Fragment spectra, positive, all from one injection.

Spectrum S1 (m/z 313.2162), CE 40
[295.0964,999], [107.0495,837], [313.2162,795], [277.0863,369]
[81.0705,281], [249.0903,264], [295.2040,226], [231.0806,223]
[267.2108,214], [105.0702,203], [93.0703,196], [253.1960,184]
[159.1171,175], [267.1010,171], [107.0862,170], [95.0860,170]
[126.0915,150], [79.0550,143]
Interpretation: Main product ions: 267.2108 C20H27+, 253.1960 C19H25+, 107.0495 C7H7O+, 105.0702 C8H9+, 93.0703 C7H9+, 81.0705 C6H9+. Ion formula C21H29O2+; adduct and structure open. The spectrum may be mixed. Retention time: 215 s.
Candidates, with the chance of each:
  Alfadolone, CC12CC(=O)C3C(CCC4CC(O)CCC43C)C1CCC2C(=O)CO as [M+H-2H2O]+, p=0.08
  Bezisterim, C#CC1(O)CCC2C3C(O)C=C4CC(O)CCC4(C)C3CCC21C as [M+H-H2O]+, p=0.08
  Dehydroepiandrosterone acetate, CC(=O)OC1CCC2(C)C(=CCC3C4CCC(=O)C4(C)CCC32)C1 as [M+H-H2O]+, p=0.06
  11alpha,12alpha-Epoxy-5beta-pregnane-3,20-dione, CC(=O)C1CCC2C3CCC4CC(=O)CCC4(C)C3C3OC3C12C as [M+H-H2O]+, p=0.05
  CC12CCC3C(CCC4CC(CC(=O)O)=CCC43C)C1CCC2=O as [M+H-H2O]+, p=0.04
  something else, p=0.69

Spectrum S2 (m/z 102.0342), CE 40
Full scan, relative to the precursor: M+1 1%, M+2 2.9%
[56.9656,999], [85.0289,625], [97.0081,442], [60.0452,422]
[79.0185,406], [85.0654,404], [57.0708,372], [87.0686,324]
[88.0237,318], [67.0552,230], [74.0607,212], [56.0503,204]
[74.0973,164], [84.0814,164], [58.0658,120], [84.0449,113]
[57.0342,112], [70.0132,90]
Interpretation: Not annotated. Retention time: 220 s.

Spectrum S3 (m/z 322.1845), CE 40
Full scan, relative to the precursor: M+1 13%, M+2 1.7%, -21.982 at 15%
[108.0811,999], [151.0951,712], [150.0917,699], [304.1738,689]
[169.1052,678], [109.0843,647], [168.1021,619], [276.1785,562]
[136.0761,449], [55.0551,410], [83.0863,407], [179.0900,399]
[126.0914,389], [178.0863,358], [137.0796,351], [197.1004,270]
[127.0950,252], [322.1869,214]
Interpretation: Losses from the precursor: H2O to 304.1738. Ion formula C17H25N2O4+; adduct and structure open. What was isolated is the M+1 isotope of that ion. Retention time: 219 s.

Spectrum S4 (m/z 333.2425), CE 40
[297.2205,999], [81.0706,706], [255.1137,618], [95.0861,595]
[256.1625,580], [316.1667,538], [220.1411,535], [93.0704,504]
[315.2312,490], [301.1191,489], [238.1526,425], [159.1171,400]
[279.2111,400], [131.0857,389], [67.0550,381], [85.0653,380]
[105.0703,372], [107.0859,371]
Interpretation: Losses from the precursor: 3 H2O to 279.2111. Fragment formulas: 159.1171 C12H15+, 95.0861 C7H11+, 93.0704 C7H9+, 81.0706 C6H9+. Ion formula C21H33O3+; adduct and structure open. Likely class: Steroids and steroid derivatives. The spectrum may be mixed. Retention time: 212 s.
Candidates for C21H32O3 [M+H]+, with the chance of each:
  Alfaxalone, CC(=O)C1CCC2C3CCC4CC(O)CCC4(C)C3C(=O)CC12C, p=0.28
  17alpha-hydroxypregnenolone, CC(=O)C1(O)CCC2C3CC=C4CC(O)CCC4(C)C3CCC21C, p=0.04
  oxymetholone, CC12CC(=CO)C(=O)CC1CCC1C2CCC2(C)C1CCC2(C)O, p=0.03
  something else, p=0.65

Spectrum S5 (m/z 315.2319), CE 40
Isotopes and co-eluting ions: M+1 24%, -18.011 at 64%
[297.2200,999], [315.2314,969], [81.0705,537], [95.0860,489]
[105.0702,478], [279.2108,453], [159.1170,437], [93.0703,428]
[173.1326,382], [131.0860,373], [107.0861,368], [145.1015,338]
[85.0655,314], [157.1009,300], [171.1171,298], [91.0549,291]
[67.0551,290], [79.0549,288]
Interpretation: Losses from the precursor: 2 H2O to 279.2108. Fragments with one fitting formula: 159.1170 C12H15+, 105.0702 C8H9+, 95.0860 C7H11+, 93.0703 C7H9+, 81.0705 C6H9+. Retention time: 213 s.

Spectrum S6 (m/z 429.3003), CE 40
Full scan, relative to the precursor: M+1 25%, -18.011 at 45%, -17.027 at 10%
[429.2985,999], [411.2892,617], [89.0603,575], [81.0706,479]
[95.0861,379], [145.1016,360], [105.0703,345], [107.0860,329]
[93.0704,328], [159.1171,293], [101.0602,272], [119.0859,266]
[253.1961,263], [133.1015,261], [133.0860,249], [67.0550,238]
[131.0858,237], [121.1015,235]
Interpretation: Fragments with one fitting formula: 145.1016 C11H13+, 105.0703 C8H9+, 95.0861 C7H11+, 89.0603 C4H9O2+, 81.0706 C6H9+. Commonly read as 89.0603 (polyethylene glycol unit), though other structures fit. Retention time: 219 s.

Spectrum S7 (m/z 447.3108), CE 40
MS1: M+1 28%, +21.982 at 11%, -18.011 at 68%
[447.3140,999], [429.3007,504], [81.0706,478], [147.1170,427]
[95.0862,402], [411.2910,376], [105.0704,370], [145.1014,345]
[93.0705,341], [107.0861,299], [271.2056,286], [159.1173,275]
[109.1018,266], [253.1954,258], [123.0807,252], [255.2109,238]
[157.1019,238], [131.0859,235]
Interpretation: Losses from the precursor: H2O to 429.3007, 2 H2O to 411.2910. Fragments with one fitting formula: 147.1170 C11H15+, 145.1014 C11H13+, 105.0704 C8H9+, 95.0862 C7H11+, 81.0706 C6H9+. Retention time: 218 s.

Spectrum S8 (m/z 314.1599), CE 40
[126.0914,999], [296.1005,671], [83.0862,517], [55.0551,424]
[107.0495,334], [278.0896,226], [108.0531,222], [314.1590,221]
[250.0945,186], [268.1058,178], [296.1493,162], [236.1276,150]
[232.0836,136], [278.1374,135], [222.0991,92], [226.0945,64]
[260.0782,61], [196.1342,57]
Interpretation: Fragments with one fitting formula: 107.0495 C7H7O+, 83.0862 C6H11+, 55.0551 C4H7+. The spectrum may be mixed. Retention time: 209 s.

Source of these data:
Organism: Mus musculus
Instrument: ABI Sciex 5600 TripleTOF
Study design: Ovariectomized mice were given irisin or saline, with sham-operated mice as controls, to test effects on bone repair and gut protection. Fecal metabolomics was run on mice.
Preparation in this study: Feces thawed on ice, homogenized in methanol/water (80:20), centrifuged, filtered; reversed-phase UPLC BEH C18 with ABI Sciex 5600 TripleTOF.
Treatment: ovariectomy plus saline injection
Material: Feces
Run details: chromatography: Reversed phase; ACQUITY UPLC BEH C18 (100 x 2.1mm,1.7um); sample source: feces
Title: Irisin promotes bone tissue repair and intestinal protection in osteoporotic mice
